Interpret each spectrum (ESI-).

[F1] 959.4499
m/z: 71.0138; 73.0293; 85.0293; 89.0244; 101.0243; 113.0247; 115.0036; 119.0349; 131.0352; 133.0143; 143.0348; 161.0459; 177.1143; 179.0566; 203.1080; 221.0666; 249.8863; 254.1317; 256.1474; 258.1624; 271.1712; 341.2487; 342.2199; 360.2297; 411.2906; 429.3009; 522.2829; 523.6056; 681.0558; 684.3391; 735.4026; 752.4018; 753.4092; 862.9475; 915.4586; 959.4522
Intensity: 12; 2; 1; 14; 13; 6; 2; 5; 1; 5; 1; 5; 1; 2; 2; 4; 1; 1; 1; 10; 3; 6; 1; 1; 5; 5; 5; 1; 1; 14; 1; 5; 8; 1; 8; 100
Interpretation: Tentative composition C46H71O21-. Estimated probability 0.88. Collision energy 27.5.
Fragment ions: 71.0138 C3H3O2-; 73.0293 C3H5O2-; 85.0293 C4H5O2-; 89.0244 C3H5O3-; 101.0243 C4H5O3-; 113.0247 C5H5O3-; 115.0036 C4H3O4-; 119.0349 C4H7O4-; 131.0352 C5H7O4-; 133.0143 C4H5O5-; 143.0348 C6H7O4-; 161.0459 C6H9O5-; 177.1143 C8H17O4-; 179.0566 C6H11O6-; 203.1080 C13H15O2-; 221.0666 C8H13O7-; 258.1624 C17H22O2-•; 271.1712 C18H23O2-; 341.2487 C23H33O2-; 411.2906 C27H39O3-; 429.3009 C27H41O4-; 684.3391 C34H52O14-•; 735.4026 C32H63O18-; 752.4018 C39H60O14-•; 753.4092 C39H61O14-; 915.4586 C45H71O19- (loss of CO2); 959.4522 C46H71O21- (precursor)

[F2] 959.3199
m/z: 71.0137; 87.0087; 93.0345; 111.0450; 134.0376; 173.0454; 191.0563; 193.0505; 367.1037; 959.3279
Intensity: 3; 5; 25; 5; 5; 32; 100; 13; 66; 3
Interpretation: Tentative composition C46H55O22-. Estimated probability 0.65. Collision energy 27.5.
Fragment ions: 87.0087 C3H3O3-; 93.0345 C6H5O-; 111.0450 C6H7O2-; 173.0454 C7H9O5-; 191.0563 C7H11O6-; 193.0505 C10H9O4-; 367.1037 C17H19O9-; 959.3279 C46H55O22- (precursor)

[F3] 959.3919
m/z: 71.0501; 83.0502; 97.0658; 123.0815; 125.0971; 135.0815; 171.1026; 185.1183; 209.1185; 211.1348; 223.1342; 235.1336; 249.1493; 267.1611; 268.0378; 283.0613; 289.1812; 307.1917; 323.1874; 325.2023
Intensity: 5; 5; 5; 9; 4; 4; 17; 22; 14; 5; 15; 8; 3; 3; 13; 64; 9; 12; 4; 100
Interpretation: Tentative composition C48H63O20-. Estimated probability 0.51. Collision energy 27.5.
Fragment ions: 71.0501 C4H7O-; 83.0502 C5H7O-; 97.0658 C6H9O-; 123.0815 C8H11O-; 125.0971 C8H13O-; 171.1026 C9H15O3-; 185.1183 C10H17O3-; 209.1185 C12H17O3-; 211.1348 C12H19O3-; 223.1342 C13H19O3-; 235.1336 C14H19O3-; 268.0378 C15H8O5-•; 283.0613 C16H11O5-; 289.1812 C18H25O3-; 307.1917 C18H27O4-; 323.1874 C18H27O5-; 325.2023 C18H29O5-

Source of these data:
Organism listed for the study: Coptis chinensis
Instrument: Q Exactive
Data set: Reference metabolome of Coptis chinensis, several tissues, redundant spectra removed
